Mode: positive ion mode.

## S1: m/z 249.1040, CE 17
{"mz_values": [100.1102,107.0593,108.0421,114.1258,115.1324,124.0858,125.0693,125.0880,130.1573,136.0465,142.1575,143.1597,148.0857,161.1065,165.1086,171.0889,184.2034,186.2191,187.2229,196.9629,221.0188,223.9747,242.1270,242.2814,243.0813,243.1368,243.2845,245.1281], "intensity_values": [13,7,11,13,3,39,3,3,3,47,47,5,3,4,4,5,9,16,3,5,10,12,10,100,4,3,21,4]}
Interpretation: Best ion formula, uncertain: C8H14N6NaO2+. Some main peaks are unassigned, so the spectrum may be mixed. The spectrum may be mixed. Retention time: 3.0 min.

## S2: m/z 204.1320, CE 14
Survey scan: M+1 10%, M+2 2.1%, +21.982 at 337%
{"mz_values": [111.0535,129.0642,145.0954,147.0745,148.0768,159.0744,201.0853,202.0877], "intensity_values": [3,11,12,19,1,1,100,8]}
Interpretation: Fragments with one fitting formula: 147.0745 C5H11N2O3+, 145.0954 C6H13N2O2+, 129.0642 C5H9N2O2+. Retention time: 3.4 min.

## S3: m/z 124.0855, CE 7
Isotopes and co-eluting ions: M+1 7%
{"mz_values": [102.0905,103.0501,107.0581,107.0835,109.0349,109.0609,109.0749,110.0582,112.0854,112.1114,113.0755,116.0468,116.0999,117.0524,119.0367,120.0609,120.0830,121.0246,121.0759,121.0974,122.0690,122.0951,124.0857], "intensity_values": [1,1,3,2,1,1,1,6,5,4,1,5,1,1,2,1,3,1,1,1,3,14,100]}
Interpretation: Losses from the precursor: NH3 to 107.0581. Retention time: 3.1 min.

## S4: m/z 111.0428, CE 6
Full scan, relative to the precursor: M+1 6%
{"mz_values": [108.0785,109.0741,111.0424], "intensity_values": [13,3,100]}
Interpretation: Best ion formula, uncertain: C6H7O2+. Possibly formed in the source. Retention time: 3.2 min.

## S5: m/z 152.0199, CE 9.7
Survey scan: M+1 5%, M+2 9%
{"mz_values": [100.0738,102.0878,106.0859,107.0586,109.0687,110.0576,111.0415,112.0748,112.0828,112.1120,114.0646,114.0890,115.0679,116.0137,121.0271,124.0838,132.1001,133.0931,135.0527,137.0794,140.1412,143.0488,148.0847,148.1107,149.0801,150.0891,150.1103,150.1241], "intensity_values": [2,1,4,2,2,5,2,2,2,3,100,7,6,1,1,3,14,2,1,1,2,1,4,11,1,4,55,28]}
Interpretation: Unknown. Retention time: 3.1 min.

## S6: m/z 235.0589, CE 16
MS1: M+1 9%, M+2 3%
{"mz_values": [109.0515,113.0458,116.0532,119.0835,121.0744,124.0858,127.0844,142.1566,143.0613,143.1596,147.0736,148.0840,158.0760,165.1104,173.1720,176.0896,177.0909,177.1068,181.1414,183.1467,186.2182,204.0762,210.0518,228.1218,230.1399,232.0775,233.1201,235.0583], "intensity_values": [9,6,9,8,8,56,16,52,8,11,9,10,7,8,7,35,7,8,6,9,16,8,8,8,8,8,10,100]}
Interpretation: Unassigned. Retention time: 2.8 min.

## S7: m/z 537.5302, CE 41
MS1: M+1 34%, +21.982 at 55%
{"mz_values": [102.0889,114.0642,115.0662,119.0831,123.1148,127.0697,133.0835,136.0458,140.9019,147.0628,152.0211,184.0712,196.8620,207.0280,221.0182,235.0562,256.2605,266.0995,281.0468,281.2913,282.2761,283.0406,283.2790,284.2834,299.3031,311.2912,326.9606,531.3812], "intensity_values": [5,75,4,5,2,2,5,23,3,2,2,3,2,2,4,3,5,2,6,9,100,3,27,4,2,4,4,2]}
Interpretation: Ion C34H69N2O2+, likely [M+H]+ of C34H68N2O2; structure open. Some main peaks are unassigned, so the spectrum may be mixed. Retention time: 3.3 min.

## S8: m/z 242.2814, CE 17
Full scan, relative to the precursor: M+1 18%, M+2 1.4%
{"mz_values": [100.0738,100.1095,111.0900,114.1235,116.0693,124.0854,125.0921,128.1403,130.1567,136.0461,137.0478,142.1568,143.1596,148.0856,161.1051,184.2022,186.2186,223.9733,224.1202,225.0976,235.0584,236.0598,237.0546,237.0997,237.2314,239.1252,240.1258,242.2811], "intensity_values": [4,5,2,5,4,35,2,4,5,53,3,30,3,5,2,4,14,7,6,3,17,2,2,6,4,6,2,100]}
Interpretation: Losses from the precursor: C4H8 to 186.2186. Retention time: 3.1 min.

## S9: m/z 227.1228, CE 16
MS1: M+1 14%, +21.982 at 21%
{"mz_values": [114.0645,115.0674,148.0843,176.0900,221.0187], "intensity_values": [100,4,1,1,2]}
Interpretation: Best ion formula, uncertain: C8H15N6O2+. Retention time: 2.9 min.
Assigned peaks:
m/z 114.0645 C4H8N3O+

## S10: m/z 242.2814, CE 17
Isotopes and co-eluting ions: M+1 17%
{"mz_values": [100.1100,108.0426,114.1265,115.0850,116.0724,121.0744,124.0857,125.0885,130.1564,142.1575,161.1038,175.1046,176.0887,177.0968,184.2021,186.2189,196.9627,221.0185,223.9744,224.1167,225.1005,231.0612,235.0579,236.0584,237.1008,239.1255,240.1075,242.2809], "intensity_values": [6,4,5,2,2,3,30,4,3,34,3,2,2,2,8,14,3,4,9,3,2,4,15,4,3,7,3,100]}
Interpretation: Best ion formula, uncertain: C16H36N+. Retention time: 2.8 min.

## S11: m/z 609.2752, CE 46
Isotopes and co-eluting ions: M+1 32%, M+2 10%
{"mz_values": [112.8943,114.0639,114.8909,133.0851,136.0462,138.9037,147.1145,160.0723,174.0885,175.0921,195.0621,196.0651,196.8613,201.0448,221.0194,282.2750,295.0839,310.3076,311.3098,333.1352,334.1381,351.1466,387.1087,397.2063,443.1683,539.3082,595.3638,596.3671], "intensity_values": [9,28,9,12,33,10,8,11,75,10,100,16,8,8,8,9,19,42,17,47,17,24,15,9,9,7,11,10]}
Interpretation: Ion formula C33H41N2O9+; adduct and structure open. A better scan would help confirm this. Retention time: 3.3 min.

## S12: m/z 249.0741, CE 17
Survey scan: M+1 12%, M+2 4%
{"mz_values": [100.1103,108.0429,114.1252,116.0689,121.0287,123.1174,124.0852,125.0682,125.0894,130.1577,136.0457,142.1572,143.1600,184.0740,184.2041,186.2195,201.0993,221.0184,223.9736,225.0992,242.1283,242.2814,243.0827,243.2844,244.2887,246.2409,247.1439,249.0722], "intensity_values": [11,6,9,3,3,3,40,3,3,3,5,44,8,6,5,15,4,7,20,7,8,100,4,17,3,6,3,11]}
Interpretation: Fragments with one fitting formula: 124.0852 C6H10N3+, 100.1103 C6H14N+. Retention time: 2.8 min.

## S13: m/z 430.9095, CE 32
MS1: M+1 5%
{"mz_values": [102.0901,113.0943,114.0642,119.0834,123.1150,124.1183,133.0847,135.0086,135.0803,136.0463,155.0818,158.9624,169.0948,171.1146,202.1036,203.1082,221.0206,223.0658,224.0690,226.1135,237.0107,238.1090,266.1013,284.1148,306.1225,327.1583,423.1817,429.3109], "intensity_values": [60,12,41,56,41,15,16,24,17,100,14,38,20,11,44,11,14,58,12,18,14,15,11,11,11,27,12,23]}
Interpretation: Fragments with one fitting formula: 171.1146 C13H15+, 123.1150 C9H15+. Retention time: 3.3 min.

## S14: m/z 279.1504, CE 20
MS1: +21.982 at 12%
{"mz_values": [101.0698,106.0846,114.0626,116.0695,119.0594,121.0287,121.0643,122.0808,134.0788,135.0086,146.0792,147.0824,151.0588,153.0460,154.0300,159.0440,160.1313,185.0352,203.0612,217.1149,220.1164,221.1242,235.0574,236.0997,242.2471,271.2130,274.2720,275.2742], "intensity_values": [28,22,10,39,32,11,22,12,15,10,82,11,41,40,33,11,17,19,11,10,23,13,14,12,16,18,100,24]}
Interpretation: Fragments with one fitting formula: 122.0808 C4H12NO3+, 121.0643 C8H9O+, 119.0594 C7H7N2+, 106.0846 C4H12NO2+, 101.0698 C4H9N2O+. Retention time: 2.8 min.

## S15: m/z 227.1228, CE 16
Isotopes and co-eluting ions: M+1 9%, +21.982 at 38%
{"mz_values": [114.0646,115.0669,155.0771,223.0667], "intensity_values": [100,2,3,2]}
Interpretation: Ion formula C8H15N6O2+; adduct and structure open. A better scan would help confirm this. Retention time: 3.3 min.
Assigned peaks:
m/z 114.0646 C4H8N3O+

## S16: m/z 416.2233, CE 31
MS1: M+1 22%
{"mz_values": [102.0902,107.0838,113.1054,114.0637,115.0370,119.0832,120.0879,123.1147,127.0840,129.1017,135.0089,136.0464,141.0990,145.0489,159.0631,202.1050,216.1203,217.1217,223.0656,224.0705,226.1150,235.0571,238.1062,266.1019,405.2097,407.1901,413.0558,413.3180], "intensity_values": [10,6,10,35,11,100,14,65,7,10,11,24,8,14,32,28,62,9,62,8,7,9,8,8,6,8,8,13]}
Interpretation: Fragments with one fitting formula: 129.1017 C6H13N2O+, 107.0838 C8H11+. Retention time: 3.4 min.

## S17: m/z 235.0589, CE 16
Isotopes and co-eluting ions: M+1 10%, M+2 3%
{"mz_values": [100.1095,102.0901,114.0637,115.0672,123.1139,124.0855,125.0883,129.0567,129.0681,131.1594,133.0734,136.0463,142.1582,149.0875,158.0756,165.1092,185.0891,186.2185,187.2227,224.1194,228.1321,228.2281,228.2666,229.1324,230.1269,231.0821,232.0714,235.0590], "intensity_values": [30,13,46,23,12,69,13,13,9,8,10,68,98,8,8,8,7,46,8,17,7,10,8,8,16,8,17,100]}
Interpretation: Fragments with one fitting formula: 129.0681 C10H9+, 124.0855 C6H10N3+. Retention time: 3.1 min.

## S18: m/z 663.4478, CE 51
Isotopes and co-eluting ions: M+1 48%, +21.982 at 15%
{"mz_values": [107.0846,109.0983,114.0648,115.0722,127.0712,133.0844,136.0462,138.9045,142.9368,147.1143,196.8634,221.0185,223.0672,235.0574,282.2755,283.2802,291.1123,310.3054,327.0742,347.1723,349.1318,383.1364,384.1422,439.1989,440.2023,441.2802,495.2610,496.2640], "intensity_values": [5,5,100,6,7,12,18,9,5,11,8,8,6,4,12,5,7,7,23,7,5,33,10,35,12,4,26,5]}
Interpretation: Ion formula C42H64O4P+; adduct and structure open. Some main peaks are unassigned, so the spectrum may be mixed. Retention time: 3.4 min.

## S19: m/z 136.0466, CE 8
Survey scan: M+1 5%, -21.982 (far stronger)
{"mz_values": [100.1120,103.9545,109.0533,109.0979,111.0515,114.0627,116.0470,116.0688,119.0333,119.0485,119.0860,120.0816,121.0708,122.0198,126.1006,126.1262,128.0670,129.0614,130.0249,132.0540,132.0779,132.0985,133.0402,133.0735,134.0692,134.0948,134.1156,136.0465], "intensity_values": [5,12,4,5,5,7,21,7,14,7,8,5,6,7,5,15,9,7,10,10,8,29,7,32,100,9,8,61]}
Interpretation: No annotation. Retention time: 3.5 min.

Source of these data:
Organism or sample type: Homo sapiens
MS platform: Agilent 6550 QTOF
Method: HILIC positive mode
Material: follicular fluid
This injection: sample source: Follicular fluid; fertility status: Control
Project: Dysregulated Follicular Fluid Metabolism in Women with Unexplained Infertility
